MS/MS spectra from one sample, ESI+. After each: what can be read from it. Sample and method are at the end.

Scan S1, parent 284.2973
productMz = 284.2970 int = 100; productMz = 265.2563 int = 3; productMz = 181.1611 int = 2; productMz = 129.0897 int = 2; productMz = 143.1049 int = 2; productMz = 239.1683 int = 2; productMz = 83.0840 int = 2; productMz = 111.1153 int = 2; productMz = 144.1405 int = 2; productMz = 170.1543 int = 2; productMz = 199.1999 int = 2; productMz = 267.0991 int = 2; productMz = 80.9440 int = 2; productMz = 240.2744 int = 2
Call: Ion formula C18H38NO+; adduct and structure open. This scan alone may not settle the call. Observed at 10.5 min.

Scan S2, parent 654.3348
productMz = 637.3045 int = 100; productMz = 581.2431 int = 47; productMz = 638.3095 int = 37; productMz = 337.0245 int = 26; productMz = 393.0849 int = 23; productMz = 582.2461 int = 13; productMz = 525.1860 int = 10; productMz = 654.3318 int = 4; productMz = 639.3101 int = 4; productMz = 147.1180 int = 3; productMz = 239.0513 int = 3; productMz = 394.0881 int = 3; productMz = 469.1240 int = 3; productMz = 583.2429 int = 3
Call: Mass differences fit NH3 to 637.3045. Formula candidates: C35H48N3O9+, score 0.12; C36H46F2N3O6+, score 0.10. Observed at 10.2 min.

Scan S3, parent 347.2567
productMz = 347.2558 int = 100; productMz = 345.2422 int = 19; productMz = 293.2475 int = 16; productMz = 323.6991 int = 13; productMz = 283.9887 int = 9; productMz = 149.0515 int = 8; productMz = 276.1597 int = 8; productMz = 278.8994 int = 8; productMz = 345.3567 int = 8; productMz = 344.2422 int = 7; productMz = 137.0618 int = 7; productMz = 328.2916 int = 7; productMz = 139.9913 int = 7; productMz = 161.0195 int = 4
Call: Best ion formula, uncertain: C20H36NaO3+. This scan alone may not settle the call. Observed at 10.1 min.

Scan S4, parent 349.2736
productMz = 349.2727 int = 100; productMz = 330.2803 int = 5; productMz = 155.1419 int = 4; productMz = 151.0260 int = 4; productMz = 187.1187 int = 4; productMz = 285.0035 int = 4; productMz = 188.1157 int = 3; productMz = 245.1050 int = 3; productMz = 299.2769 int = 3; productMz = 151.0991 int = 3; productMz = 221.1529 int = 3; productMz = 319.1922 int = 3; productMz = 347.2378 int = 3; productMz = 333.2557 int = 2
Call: Best ion formula, uncertain: C22H37O3+. This scan alone may not settle the call. Observed at 9.9 min.

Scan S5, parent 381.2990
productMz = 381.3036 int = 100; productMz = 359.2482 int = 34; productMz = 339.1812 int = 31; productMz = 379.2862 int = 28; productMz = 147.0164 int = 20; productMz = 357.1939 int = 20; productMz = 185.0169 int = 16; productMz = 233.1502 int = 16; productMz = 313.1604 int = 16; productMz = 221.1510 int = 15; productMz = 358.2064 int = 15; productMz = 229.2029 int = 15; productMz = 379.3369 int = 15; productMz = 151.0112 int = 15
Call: No confident match or formula. Observed at 10.5 min.

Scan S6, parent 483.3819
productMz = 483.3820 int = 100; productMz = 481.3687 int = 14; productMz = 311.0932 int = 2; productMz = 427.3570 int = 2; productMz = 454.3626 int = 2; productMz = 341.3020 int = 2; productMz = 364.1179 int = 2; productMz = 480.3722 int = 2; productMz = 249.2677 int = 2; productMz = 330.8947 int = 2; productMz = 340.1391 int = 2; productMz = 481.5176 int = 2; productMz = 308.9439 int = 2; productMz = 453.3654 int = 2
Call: Ion formula C30H52NaO3+; adduct and structure open. This scan alone may not settle the call. Observed at 9.9 min.

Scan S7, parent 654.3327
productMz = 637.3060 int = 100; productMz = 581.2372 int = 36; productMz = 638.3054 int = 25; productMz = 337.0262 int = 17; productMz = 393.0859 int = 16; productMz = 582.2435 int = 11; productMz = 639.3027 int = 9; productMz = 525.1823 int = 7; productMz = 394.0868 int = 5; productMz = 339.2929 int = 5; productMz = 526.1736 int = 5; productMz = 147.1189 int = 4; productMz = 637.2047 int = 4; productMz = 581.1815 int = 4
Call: Mass differences fit NH3 to 637.3060. Best ion formula, uncertain: C33H54NO8P2+. The call may need more than this one scan. Estimated probability 0.64. Observed at 10.3 min.

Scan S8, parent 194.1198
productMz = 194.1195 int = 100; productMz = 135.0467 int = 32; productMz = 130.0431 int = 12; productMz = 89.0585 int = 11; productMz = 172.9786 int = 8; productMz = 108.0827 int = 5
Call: Mass differences fit C3H9N to 135.0467. Best ion formula, uncertain: C11H16NO2+. This scan alone may not settle the call. Observed at 10.0 min.

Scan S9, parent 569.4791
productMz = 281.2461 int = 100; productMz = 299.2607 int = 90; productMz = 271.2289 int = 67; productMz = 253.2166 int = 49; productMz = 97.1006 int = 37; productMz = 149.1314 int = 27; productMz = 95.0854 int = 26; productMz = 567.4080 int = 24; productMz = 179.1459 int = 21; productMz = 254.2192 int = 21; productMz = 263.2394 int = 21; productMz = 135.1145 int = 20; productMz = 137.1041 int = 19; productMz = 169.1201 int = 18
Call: Fragments with one fitting formula: 97.1006 C7H13+. Observed at 10.1 min.

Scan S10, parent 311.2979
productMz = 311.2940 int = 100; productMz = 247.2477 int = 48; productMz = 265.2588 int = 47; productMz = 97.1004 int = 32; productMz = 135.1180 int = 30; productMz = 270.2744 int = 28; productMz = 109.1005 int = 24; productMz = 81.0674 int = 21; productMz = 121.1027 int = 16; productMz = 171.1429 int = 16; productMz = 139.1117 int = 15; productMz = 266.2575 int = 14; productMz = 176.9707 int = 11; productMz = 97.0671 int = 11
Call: Ion formula C20H39O2+; adduct and structure open. This scan alone may not settle the call. Observed at 10.3 min.

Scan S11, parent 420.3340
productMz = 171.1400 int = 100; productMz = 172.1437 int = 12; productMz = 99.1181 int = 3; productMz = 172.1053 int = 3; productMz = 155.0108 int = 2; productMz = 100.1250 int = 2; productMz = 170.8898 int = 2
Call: Best ion formula, uncertain: C22H46NO6+. This scan alone may not settle the call. Some main peaks are unassigned, so the spectrum may be mixed. Observed at 10.0 min.

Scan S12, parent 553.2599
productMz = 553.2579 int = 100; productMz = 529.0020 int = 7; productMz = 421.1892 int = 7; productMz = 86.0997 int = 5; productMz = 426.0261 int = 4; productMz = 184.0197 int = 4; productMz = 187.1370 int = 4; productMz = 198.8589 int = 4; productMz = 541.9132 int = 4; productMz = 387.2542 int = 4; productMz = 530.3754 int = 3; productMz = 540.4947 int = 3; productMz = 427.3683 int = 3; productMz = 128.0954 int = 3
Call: Best ion formula, uncertain: C34H34N4NaO2+. This ion alone may not settle the call. Observed at 10.1 min.

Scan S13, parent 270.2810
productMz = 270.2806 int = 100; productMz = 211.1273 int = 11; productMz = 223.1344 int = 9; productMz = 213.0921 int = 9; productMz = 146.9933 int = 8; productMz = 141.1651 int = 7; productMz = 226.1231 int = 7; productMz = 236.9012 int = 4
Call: Best ion formula, uncertain: C17H36NO+. This scan alone may not settle the call. Observed at 10.3 min.

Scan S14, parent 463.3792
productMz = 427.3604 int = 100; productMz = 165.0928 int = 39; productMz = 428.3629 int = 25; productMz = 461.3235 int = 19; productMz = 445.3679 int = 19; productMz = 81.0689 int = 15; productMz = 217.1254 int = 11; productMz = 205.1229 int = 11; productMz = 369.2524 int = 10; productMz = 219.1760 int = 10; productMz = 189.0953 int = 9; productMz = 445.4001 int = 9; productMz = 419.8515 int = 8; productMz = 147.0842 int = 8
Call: Mass differences fit H2O to 445.3679, 2 H2O to 427.3604. Best ion formula, uncertain: C29H51O4+. Estimated probability 0.84. Observed at 10.1 min.

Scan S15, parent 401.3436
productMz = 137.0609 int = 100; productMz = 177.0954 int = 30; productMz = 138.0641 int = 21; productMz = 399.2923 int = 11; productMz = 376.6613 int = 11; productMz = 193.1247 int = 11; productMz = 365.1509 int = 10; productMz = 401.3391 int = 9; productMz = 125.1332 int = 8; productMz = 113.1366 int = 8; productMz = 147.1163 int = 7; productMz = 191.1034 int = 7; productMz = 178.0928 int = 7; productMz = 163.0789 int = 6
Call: Ion formula C27H45O2+; adduct and structure open. This scan alone may not settle the call. Estimated probability 0.95. Observed at 10.3 min.

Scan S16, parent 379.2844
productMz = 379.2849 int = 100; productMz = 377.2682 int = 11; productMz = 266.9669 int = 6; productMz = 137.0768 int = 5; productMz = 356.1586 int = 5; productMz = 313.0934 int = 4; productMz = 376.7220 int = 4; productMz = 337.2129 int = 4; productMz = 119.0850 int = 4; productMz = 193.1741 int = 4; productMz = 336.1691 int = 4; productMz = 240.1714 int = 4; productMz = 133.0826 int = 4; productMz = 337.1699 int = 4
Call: Best ion formula, uncertain: C23H39O4+. This scan alone may not settle the call. Observed at 9.8 min.

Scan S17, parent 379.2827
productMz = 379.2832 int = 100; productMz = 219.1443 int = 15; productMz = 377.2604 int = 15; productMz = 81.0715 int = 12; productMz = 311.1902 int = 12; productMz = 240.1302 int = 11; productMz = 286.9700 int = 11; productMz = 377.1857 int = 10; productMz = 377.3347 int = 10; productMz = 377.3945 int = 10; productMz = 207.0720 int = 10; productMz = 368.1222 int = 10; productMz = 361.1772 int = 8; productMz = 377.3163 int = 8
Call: Best ion formula, uncertain: C23H39O4+. This scan alone may not settle the call. Observed at 9.8 min.

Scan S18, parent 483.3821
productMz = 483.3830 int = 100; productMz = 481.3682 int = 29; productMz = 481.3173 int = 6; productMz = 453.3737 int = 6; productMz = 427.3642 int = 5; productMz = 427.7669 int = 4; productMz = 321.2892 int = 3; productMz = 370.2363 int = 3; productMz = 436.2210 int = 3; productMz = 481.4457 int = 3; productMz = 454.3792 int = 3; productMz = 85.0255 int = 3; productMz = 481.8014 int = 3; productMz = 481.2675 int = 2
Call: Mass differences fit CH2O to 453.3737. Ion formula C30H52NaO3+; adduct and structure open. This scan alone may not settle the call. Observed at 10.0 min.

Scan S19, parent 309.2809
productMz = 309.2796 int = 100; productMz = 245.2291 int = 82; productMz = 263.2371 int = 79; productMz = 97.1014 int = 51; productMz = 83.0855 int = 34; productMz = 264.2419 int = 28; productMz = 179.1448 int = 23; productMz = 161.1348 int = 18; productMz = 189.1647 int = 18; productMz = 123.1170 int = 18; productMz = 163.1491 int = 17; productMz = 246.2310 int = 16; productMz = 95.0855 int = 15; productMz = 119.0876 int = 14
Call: Mass differences fit C2H6O to 263.2371. Ion formula C20H37O2+; adduct and structure open. Estimated probability 1.00. Observed at 9.8 min.

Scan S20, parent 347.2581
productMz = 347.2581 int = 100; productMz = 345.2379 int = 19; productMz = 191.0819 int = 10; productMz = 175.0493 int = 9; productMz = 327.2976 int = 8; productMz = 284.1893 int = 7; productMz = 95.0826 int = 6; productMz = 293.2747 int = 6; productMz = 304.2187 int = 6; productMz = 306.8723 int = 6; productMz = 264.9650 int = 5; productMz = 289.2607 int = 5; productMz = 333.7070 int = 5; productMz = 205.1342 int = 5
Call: Best ion formula, uncertain: C20H36NaO3+. This scan alone may not settle the call. Observed at 10.1 min.

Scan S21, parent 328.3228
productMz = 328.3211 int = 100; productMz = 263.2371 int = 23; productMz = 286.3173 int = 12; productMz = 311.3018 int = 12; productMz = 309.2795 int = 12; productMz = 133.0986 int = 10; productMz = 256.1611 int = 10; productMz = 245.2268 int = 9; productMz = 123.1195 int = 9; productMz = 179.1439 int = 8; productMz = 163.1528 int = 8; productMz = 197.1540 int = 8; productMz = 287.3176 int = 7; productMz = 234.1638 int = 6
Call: Ion formula C20H42NO2+; adduct and structure open. This scan alone may not settle the call. Observed at 10.0 min.

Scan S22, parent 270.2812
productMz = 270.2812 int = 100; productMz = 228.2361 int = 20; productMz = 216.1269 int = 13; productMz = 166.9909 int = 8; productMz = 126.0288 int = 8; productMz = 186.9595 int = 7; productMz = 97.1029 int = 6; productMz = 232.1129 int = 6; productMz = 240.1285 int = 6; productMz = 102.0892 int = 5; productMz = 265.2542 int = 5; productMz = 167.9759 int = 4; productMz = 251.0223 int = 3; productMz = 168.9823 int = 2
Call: Mass differences fit C3H6 to 228.2361. Ion formula C17H36NO+; adduct and structure open. This scan alone may not settle the call. Observed at 9.8 min.

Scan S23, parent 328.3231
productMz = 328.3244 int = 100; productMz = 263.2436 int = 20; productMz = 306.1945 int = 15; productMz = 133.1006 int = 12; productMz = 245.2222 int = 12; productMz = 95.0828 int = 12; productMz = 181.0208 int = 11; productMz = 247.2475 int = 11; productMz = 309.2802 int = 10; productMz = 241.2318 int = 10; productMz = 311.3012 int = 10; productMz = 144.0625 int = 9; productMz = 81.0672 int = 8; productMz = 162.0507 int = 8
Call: Ion formula C20H42NO2+; adduct and structure open. This scan alone may not settle the call. Observed at 10.0 min.

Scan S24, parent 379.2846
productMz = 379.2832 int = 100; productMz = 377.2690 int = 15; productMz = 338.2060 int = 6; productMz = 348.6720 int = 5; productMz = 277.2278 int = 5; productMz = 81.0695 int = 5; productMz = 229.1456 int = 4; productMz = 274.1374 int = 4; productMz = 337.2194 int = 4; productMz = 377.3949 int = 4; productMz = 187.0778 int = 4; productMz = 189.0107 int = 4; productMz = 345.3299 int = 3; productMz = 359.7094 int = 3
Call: Best ion formula, uncertain: C21H40NaO4+. This scan alone may not settle the call. Observed at 9.8 min.

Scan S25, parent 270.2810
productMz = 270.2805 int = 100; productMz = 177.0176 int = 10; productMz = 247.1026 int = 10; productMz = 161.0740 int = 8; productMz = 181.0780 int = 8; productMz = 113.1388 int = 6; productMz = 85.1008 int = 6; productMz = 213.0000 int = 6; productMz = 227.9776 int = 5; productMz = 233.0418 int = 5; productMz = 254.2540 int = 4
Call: Best ion formula, uncertain: C17H36NO+. This scan alone may not settle the call. Observed at 10.3 min.

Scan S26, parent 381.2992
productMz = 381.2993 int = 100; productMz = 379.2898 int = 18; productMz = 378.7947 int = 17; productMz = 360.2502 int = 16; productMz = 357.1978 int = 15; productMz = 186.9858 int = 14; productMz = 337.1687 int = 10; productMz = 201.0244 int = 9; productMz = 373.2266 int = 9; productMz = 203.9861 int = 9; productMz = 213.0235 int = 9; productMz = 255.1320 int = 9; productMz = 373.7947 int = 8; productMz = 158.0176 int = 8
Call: Best ion formula, uncertain: C21H42NaO4+. This scan alone may not settle the call. Observed at 10.5 min.

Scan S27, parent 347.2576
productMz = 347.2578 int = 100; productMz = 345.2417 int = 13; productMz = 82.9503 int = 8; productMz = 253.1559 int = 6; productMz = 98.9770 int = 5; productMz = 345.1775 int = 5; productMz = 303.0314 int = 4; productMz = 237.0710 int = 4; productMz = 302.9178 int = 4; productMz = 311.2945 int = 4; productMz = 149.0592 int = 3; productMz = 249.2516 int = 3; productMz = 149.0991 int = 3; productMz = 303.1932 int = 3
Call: Best ion formula, uncertain: C20H36NaO3+. This scan alone may not settle the call. Observed at 10.1 min.

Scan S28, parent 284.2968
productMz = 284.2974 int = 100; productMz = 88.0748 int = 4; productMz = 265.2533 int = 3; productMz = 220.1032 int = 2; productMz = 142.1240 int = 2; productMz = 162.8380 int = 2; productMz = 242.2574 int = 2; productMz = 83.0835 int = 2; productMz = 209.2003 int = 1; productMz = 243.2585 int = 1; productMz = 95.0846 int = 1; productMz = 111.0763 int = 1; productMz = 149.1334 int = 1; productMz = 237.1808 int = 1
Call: Ion formula C18H38NO+; adduct and structure open. This scan alone may not settle the call. Observed at 10.5 min.

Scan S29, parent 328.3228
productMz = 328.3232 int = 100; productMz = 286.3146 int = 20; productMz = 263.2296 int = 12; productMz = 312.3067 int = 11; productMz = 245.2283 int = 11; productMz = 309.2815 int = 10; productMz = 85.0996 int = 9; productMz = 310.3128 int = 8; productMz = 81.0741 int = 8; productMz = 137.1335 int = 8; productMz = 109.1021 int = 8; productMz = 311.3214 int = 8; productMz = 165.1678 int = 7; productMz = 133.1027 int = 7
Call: Mass differences fit H2O to 310.3128, C2H2O to 286.3146. Best ion formula, uncertain: C20H42NO2+. This scan alone may not settle the call. Observed at 10.0 min.

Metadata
Organism or sample type: Mus musculus
Acquired on: maXis
Study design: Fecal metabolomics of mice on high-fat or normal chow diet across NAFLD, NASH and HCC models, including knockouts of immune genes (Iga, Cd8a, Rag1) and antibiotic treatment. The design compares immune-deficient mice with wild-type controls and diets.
Run details: treatment: normal chow diet; method: reverse phase C18, ESI positive, maXis Impact HD; health: obese, CD8KO; strain: C57Bl/6; genotype: Cd8a knockout; extract: ethanol-water (9:1); antibiotics: none; time: 6 months; material: feces
Title: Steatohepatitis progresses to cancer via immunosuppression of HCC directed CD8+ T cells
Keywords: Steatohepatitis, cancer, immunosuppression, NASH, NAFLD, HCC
